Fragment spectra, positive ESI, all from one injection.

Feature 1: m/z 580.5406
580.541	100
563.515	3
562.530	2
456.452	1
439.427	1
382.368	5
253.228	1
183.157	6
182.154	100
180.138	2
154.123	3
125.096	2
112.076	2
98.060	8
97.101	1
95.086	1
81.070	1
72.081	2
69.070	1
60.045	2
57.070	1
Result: Tentative formulas, best first: C35H70N3O3+, score 0.87. Top candidate: [M+H]+ of C35H69N3O3. Under C35H70N3O3+: fragment formulas: 382.368 C24H48NO2+, 182.154 C11H20NO+, 98.060 C5H8NO+. tR 507 s.

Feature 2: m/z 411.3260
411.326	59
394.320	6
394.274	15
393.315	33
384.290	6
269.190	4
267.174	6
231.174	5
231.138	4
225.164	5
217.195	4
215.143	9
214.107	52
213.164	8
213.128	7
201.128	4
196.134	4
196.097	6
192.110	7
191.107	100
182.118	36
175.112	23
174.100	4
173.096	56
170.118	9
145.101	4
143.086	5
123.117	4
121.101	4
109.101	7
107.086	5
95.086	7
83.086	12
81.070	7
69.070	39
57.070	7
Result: Tentatively CC(C)C(C)C=CC(C)C1CCC2C3=C(CCC21C)C1(C)CCC(O)CC1=CC3=O or a related isomer (C28H42O2, [M+H]+). tR 507 s.
Chance of each structure: CC(C)C(C)C=CC(C)C1CCC2C3=C(CCC21C)C1(C)CCC(O)CC1=CC3=O as [M+H]+ 0.36 | Ergosterol peroxide, CC(C)C(C)C=CC(C)C1CCC2C1(C)CCC1C23C=CC2(CC(O)CCC12C)OO3 as [M+H-H2O]+ 0.05 | other 0.59
Peak assignments: 57.070 C4H9+ | 69.070 C5H9+ | 81.070 C6H9+ | 83.086 C6H11+ | 95.086 C7H11+ | 107.086 C8H11+ | 109.101 C8H13+ | 143.086 C11H11+ | 173.096 C12H13O+ | 175.112 C12H15O+ | 191.107 C12H15O2+ | 213.128 C15H17O+ loss of C13H26O | 213.164 C16H21+ loss of C12H22O2 | 215.143 C15H19O+ loss of C13H24O | 217.195 C16H25+ loss of C12H18O2 | 225.164 C17H21+ loss of C11H22O2 | 231.174 C16H23O+ loss of C12H20O | 267.174 C19H23O+ loss of C9H20O | 393.315 C28H41O+ loss of H2O | 411.326 C28H43O2+ (precursor)

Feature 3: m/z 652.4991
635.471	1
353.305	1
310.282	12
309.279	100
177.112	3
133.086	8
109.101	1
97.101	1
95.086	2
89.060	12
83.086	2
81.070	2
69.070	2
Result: Tentatively CCCCCCCCC=CCCCCCCCC(=O)OCCOCCOCCOCCOCCOCCOCCOCCO or a related isomer (C34H66O10, [M+NH4]+). Class: Fatty Acyls. tR 508 s.
Chance of each structure for C34H66O10 [M+NH4]+: CCCCCCCCC=CCCCCCCCC(=O)OCCOCCOCCOCCOCCOCCOCCOCCO 0.59 | other 0.41
Peak assignments: 309.279 C20H37O2+

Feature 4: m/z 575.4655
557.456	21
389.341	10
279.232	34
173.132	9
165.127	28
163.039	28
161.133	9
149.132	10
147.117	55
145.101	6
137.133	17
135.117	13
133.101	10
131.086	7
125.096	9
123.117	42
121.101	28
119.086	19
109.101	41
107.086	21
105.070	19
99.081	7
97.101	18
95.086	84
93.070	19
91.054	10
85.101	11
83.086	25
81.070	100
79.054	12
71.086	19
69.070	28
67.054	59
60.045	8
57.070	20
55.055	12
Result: Tentative composition C36H63O5+. tR 509 s.
Peak assignments: 55.055 C4H7+ | 57.070 C4H9+ | 67.054 C5H7+ | 69.070 C5H9+ | 71.086 C5H11+ | 79.054 C6H7+ | 81.070 C6H9+ | 83.086 C6H11+ | 85.101 C6H13+ | 91.054 C7H7+ | 93.070 C7H9+ | 95.086 C7H11+ | 97.101 C7H13+ | 99.081 C6H11O+ | 105.070 C8H9+ | 107.086 C8H11+ | 109.101 C8H13+ | 119.086 C9H11+ | 121.101 C9H13+ | 123.117 C9H15+ | 125.096 C8H13O+ | 131.086 C10H11+ | 133.101 C10H13+ | 135.117 C10H15+ | 137.133 C10H17+ | 145.101 C11H13+ | 147.117 C11H15+ | 149.132 C11H17+ | 161.133 C12H17+ | 163.039 C9H7O3+ | 165.127 C11H17O+ | 173.132 C13H17+ | 279.232 C18H31O2+ | 389.341 C26H45O2+ loss of C10H18O3 | 557.456 C36H61O4+ loss of H2O

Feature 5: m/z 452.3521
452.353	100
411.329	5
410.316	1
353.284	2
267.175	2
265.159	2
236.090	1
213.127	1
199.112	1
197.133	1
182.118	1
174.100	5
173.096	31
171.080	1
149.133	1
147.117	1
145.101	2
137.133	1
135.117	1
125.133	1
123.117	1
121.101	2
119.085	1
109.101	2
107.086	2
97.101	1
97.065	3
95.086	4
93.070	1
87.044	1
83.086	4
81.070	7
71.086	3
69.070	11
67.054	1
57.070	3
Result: Likely formula C30H42O2 ([M+NH4]+, ion C30H46NO2+). tR 509 s.
Peak assignments: 57.070 C4H9+ | 67.054 C5H7+ | 69.070 C5H9+ | 71.086 C5H11+ | 81.070 C6H9+ | 83.086 C6H11+ | 87.044 C4H7O2+ | 93.070 C7H9+ | 95.086 C7H11+ | 97.065 C6H9O+ | 107.086 C8H11+ | 109.101 C8H13+ | 121.101 C9H13+ | 123.117 C9H15+ | 125.133 C9H17+ | 145.101 C11H13+ | 149.133 C11H17+ | 171.080 C12H11O+ | 173.096 C12H13O+ | 213.127 C15H17O+ | 265.159 C19H21O+ loss of C11H25NO | 267.175 C19H23O+ loss of C11H23NO | 353.284 C25H37O+ loss of C5H9NO | 452.353 C30H46NO2+ (precursor)

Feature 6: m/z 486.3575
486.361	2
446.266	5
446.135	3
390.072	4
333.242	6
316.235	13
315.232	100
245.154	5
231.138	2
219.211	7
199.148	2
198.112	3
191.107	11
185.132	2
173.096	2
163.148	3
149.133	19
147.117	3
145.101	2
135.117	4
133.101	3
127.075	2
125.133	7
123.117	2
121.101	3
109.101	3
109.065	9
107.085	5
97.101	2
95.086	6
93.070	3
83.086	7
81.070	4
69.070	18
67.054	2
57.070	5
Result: Tentative composition C30H48NO4+. This ion alone may not settle the call. tR 510 s.
Peak assignments: 57.070 C4H9+ | 69.070 C5H9+ | 81.070 C6H9+ | 83.086 C6H11+ | 95.086 C7H11+ | 107.085 C8H11+ | 109.065 C7H9O+ | 125.133 C9H17+ | 135.117 C10H15+ | 149.133 C11H17+ | 191.107 C12H15O2+ | 219.211 C16H27+ | 245.154 C16H21O2+ | 315.232 C21H31O2+ loss of C9H17NO2 | 333.242 C21H33O3+ loss of C9H15NO | 486.361 C30H48NO4+ (precursor)

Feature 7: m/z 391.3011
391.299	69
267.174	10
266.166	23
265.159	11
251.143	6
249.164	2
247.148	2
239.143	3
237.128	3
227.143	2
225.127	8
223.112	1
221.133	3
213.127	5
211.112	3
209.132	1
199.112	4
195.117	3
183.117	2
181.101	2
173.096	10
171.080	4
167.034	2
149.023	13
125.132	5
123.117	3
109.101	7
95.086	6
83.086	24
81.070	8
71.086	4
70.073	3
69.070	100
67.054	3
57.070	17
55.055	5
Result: Fragments with one fitting formula: 125.132 C9H17+, 109.101 C8H13+, 95.086 C7H11+, 83.086 C6H11+, 81.070 C6H9+, 69.070 C5H9+, 57.070 C4H9+, 55.055 C4H7+. tR 510 s.

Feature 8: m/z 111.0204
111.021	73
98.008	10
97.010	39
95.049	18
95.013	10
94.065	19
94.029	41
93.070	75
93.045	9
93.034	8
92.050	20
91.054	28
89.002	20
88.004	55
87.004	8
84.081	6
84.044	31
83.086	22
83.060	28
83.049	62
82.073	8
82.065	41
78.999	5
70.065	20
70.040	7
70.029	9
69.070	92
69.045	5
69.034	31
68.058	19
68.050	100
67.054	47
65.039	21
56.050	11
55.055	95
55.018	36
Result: Fragments with one fitting formula: 55.018 C3H3O+. tR 510 s.

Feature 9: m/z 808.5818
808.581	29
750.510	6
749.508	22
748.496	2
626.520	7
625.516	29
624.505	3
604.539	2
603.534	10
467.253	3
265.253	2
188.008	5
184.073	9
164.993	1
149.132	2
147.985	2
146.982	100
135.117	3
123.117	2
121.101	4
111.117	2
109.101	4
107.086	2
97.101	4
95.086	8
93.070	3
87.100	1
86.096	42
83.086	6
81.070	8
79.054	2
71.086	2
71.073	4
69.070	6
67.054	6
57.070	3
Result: Likely formula C44H84NO8P ([M+Na]+, ion C44H84NNaO8P+). Class: Glycerophospholipids. tR 512 s.
Peak assignments: 67.054 C5H7+ | 69.070 C5H9+ | 81.070 C6H9+ | 83.086 C6H11+ | 86.096 C5H12N+ | 95.086 C7H11+ | 97.101 C7H13+ | 109.101 C8H13+ | 146.982 C2H5NaO4P+ | 188.008 C4H8NNaO4P+ | 749.508 C41H75NaO8P+ loss of C3H9N | 808.581 C44H84NNaO8P+ (precursor)

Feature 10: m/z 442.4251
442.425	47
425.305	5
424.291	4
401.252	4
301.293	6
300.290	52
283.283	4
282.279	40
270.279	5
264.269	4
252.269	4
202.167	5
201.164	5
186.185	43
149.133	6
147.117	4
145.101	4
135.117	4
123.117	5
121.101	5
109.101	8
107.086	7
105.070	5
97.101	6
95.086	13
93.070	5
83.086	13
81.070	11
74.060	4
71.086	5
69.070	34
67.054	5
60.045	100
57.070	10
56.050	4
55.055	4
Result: Tentatively the lipid Cer 27:0;O2 (C27H55NO3, [M+H]+). tR 513 s.
Peak assignments: 55.055 C4H7+ | 57.070 C4H9+ | 60.045 C2H6NO+ | 67.054 C5H7+ | 69.070 C5H9+ | 71.086 C5H11+ | 81.070 C6H9+ | 83.086 C6H11+ | 93.070 C7H9+ | 95.086 C7H11+ | 97.101 C7H13+ | 105.070 C8H9+ | 107.086 C8H11+ | 109.101 C8H13+ | 121.101 C9H13+ | 123.117 C9H15+ | 135.117 C10H15+ | 149.133 C11H17+ | 186.185 C11H24NO+ | 201.164 C15H21+ | 252.269 C17H34N+ loss of C10H22O3 | 270.279 C17H36NO+ loss of C10H20O2 | 282.279 C18H36NO+ loss of C9H20O2 | 300.290 C18H38NO2+ loss of C9H18O | 442.425 C27H56NO3+ (precursor)

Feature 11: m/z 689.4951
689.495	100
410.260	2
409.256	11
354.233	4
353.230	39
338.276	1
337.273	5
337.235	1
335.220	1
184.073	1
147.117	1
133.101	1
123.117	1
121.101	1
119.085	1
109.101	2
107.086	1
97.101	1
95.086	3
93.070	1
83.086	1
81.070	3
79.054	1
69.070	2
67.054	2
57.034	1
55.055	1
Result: Tentative composition C39H70NaO8+. This ion alone may not settle the call. tR 513 s.
Peak assignments: 67.054 C5H7+ | 69.070 C5H9+ | 81.070 C6H9+ | 95.086 C7H11+ | 109.101 C8H13+ | 337.273 C21H37O3+ | 353.230 C18H34NaO5+ | 409.256 C21H38NaO6+ | 689.495 C39H70NaO8+ (precursor)

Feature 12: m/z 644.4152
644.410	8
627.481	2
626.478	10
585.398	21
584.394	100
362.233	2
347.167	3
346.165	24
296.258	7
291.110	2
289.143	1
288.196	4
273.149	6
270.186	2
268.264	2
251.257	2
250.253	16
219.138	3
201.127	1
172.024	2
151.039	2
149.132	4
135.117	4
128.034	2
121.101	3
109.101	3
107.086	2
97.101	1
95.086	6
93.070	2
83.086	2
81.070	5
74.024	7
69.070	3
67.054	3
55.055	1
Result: Tentative composition C37H58NO8+. tR 514 s.
Peak assignments: 74.024 C2H4NO2+ | 81.070 C6H9+ | 95.086 C7H11+ | 149.132 C11H17+ | 250.253 C17H32N+ | 273.149 C17H21O3+ | 288.196 C18H26NO2+ | 296.258 C18H34NO2+ | 346.165 C19H24NO5+ | 584.394 C35H54NO6+ loss of C2H4O2 | 644.410 C37H58NO8+ (precursor)

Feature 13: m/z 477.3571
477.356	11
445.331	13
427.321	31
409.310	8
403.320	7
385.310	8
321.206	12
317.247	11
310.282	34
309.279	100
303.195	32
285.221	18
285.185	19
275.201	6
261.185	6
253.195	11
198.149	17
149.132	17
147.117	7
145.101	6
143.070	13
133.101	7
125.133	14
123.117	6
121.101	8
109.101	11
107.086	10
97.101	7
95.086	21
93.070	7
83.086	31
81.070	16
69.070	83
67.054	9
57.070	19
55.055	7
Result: Likely formula C29H48O5 ([M+H]+, ion C29H49O5+). Class: Steroids and steroid derivatives. tR 514 s.
Peak assignments: 55.055 C4H7+ | 57.070 C4H9+ | 67.054 C5H7+ | 69.070 C5H9+ | 81.070 C6H9+ | 83.086 C6H11+ | 93.070 C7H9+ | 95.086 C7H11+ | 97.101 C7H13+ | 107.086 C8H11+ | 109.101 C8H13+ | 121.101 C9H13+ | 123.117 C9H15+ | 125.133 C9H17+ | 133.101 C10H13+ | 143.070 C7H11O3+ | 145.101 C11H13+ | 147.117 C11H15+ | 149.132 C11H17+ | 253.195 C19H25+ | 261.185 C17H25O2+ | 275.201 C18H27O2+ | 285.221 C20H29O+ loss of C9H20O4 | 303.195 C19H27O3+ loss of C10H22O2 | 309.279 C20H37O2+ loss of C9H12O3 | 317.247 C21H33O2+ loss of C8H16O3 | 321.206 C19H29O4+ loss of C10H20O | 385.310 C26H41O2+ loss of C3H8O3 | 403.320 C26H43O3+ loss of C3H6O2 | 409.310 C28H41O2+ loss of CH8O3 | 427.321 C28H43O3+ loss of CH6O2 | 445.331 C28H45O4+ loss of CH4O | 477.356 C29H49O5+ (precursor)

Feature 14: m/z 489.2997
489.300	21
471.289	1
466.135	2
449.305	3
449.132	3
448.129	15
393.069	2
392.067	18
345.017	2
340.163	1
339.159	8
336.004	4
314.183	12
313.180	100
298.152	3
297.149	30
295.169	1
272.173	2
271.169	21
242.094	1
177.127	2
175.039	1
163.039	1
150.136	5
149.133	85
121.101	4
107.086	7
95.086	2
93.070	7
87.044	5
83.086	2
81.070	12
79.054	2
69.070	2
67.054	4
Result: Tentative formulas, best first: C32H41O4+, score 0.81. Top candidate: [M+H]+ of C32H40O4. Under C32H41O4+: fragments: 339.159 C21H23O4+, 313.180 C20H25O3+, 297.149 C19H21O3+, 271.169 C18H23O2+, 149.133 C11H17+, 107.086 C8H11+, 93.070 C7H9+, 87.044 C4H7O2+, 81.070 C6H9+. tR 515 s.

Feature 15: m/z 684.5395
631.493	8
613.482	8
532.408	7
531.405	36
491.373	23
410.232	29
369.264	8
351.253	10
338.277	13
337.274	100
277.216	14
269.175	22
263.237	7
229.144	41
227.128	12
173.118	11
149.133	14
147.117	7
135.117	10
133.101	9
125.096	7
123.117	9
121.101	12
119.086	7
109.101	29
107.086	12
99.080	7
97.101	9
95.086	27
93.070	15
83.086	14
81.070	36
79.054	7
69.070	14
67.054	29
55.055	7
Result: Tentative composition C39H74NO8+. A better scan would help confirm this. tR 515 s.
Peak assignments: 55.055 C4H7+ | 67.054 C5H7+ | 69.070 C5H9+ | 79.054 C6H7+ | 81.070 C6H9+ | 83.086 C6H11+ | 93.070 C7H9+ | 95.086 C7H11+ | 97.101 C7H13+ | 99.080 C6H11O+ | 107.086 C8H11+ | 109.101 C8H13+ | 119.086 C9H11+ | 121.101 C9H13+ | 123.117 C9H15+ | 125.096 C8H13O+ | 133.101 C10H13+ | 135.117 C10H15+ | 147.117 C11H15+ | 149.133 C11H17+ | 173.118 C9H17O3+ | 227.128 C12H19O4+ | 229.144 C12H21O4+ | 263.237 C18H31O+ | 269.175 C15H25O4+ | 277.216 C18H29O2+ | 337.274 C21H37O3+ | 351.253 C21H35O4+ | 369.264 C21H37O5+ | 613.482 C39H65O5+ loss of H9NO3 | 631.493 C39H67O6+ loss of 2 H2O + NH3

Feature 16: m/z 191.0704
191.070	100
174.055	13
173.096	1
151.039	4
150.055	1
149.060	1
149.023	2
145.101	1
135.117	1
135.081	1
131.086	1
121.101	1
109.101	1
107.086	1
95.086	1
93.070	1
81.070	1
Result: Probably not a sample metabolite as such: calcium adduct ion, CaC5H15N2O3+. tR 516 s.

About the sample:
Organism or sample type: Alternaria
Acquired on: Q Exactive
Sample metadata: extract: ethyl acetate; material: fungal culture extract; method: C18 reverse phase, positive ESI, Q Exactive; time: 3 weeks
Title: Chemical and Genetic Fungal Diversity
